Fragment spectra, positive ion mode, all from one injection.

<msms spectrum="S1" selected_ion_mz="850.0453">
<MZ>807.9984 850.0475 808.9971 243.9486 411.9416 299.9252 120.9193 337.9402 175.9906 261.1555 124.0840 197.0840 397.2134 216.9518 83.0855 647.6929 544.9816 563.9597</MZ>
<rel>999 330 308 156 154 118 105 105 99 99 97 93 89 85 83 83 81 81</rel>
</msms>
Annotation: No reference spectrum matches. Formula: undetermined. Losses from the precursor: C3H6 to 807.9984. Elutes at 607 s.

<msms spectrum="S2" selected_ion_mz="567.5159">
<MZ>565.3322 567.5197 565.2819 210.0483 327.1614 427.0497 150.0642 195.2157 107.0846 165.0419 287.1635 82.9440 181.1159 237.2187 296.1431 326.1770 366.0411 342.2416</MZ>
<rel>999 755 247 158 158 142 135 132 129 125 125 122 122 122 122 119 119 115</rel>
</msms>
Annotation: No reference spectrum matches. Formula: undetermined. Elutes at 610 s.

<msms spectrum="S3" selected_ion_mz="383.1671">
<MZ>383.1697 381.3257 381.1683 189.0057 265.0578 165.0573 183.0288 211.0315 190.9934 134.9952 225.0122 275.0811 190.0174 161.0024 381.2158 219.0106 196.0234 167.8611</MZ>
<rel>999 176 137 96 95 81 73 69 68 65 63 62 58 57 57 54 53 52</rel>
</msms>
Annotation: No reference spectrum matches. Formula: undetermined. Elutes at 614 s.

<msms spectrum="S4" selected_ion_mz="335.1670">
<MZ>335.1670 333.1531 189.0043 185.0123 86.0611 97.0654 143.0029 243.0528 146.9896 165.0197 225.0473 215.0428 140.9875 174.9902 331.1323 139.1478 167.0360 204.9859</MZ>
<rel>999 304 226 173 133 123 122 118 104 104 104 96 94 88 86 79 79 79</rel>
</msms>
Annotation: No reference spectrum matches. Formula: undetermined. Elutes at 624 s.

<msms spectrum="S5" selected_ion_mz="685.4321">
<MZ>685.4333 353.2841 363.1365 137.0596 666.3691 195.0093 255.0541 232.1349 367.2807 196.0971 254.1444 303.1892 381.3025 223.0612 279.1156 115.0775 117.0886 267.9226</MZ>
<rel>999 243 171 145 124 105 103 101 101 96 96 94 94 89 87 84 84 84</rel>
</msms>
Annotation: Tentative composition C42H63NaO4P+. Another ion of the same compound would help confirm this. Elutes at 690 s.

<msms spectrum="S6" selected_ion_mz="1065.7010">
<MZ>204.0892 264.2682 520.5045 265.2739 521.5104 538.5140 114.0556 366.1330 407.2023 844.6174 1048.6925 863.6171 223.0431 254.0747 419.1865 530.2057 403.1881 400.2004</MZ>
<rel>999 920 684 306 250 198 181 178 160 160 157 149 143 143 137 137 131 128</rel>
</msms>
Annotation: Tentative composition C54H101N2O18+. Elutes at 715 s.
Ranked candidates for C54H100N2O18 [M+H]+: GA2 d18:1/16:0, CCCCCCCCCCCCCC=CC(O)C(COC1OC(CO)C(OC2OC(CO)C(OC3OC(CO)C(O)C(O)C3NC(C)=O)C(O)C2O)C(O)C1O)NC(=O)CCCCCCCCCCCCCCC, p=0.19 | CCCCCCCCCCCCCC=CC(O)C(COC1OC(CO)C(OC2OC(CO)C(O)C(OC3OC(CO)C(O)C(O)C3NC(C)=O)C2O)C(O)C1O)NC(=O)CCCCCCCCCCCCCCC, p=0.11 | GA2 d20:1/14:0, CCCCCCCCCCCCCCCC=CC(O)C(COC1OC(CO)C(OC2OC(CO)C(OC3OC(CO)C(O)C(O)C3NC(C)=O)C(O)C2O)C(O)C1O)NC(=O)CCCCCCCCCCCCC, p=0.05 | GA2 d18:0/16:1, CCCCCCC=CCCCCCCCC(=O)NC(COC1OC(CO)C(OC2OC(CO)C(OC3OC(CO)C(O)C(O)C3NC(C)=O)C(O)C2O)C(O)C1O)C(O)CCCCCCCCCCCCCCC, p=0.03 | GA2 d20:0/14:1, CCCCC=CCCCCCCCC(=O)NC(COC1OC(CO)C(OC2OC(CO)C(OC3OC(CO)C(O)C(O)C3NC(C)=O)C(O)C2O)C(O)C1O)C(O)CCCCCCCCCCCCCCCCC, p=0.03 | none of these, p=0.59
Peak formulas, by exact mass: 114.0556 = C5H8NO2+ | 204.0892 = C11H12N2O2+• | 264.2682 = C18H34N+ | 366.1330 = C21H20NO5+ | 400.2004 = C22H28N2O5+• | 844.6174 = C46H86NO12+ | 863.6171 = C45H87N2O13+

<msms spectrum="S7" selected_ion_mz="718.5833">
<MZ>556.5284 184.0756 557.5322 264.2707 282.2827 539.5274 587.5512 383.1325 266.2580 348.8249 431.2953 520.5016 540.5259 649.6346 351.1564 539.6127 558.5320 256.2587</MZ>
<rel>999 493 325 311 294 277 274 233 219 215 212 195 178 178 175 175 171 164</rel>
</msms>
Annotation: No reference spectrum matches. Formula: undetermined. Losses from the precursor: C6H10O5 to 556.5284. Elutes at 740 s.

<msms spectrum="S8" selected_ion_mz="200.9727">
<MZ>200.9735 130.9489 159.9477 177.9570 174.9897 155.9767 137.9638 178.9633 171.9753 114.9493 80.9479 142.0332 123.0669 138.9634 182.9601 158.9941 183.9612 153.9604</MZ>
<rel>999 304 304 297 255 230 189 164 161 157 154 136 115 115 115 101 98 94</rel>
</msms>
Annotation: Reads as inorganic or metal-containing ion. Elutes at 784 s.

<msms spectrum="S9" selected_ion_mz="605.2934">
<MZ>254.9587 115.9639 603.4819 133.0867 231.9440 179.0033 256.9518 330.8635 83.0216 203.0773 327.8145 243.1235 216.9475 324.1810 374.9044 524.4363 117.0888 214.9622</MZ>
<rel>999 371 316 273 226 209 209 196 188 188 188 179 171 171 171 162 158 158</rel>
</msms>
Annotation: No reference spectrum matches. Formula: undetermined. Elutes at 795 s.

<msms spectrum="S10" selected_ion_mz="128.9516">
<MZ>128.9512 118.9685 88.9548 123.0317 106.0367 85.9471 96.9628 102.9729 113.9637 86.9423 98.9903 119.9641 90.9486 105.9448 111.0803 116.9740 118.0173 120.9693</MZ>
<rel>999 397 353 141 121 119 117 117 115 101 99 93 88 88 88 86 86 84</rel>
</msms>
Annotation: Reads as inorganic or metal-containing ion. Elutes at 805 s.

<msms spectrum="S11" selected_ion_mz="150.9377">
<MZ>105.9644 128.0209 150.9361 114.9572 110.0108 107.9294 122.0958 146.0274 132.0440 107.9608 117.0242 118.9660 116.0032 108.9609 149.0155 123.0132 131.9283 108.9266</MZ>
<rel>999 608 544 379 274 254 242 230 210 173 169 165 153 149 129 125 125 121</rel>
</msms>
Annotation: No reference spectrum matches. Formula: undetermined. Losses from the precursor: C2H2O to 108.9266. Elutes at 809 s.

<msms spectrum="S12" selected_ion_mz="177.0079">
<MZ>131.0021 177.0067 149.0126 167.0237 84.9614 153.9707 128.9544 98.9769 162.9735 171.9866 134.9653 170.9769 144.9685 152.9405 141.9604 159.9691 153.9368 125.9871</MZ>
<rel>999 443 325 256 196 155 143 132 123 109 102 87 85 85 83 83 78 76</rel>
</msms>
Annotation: Reads as inorganic or metal-containing ion. Elutes at 810 s.

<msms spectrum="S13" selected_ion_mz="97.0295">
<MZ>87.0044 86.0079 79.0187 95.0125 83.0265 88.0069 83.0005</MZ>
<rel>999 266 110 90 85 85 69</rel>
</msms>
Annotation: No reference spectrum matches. Formula: undetermined. Losses from the precursor: H2O to 79.0187. Elutes at 816 s.

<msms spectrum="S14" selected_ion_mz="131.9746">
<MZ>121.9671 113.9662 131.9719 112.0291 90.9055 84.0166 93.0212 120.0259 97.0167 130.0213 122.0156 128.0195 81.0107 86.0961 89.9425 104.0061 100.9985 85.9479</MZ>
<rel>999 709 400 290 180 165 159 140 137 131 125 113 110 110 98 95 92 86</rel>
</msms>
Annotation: Reads as inorganic or metal-containing ion. A better scan would help confirm this. Elutes at 850 s.

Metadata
Sample origin: Mus musculus
Acquired on: maXis 4G
Preparation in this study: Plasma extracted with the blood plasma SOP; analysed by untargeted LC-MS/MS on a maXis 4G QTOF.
Group: germ-free mouse
Dataset: Nobel twin study blood plasma
Tags: blood, serum, twins, NAFLD, Cirrhosis
Accession: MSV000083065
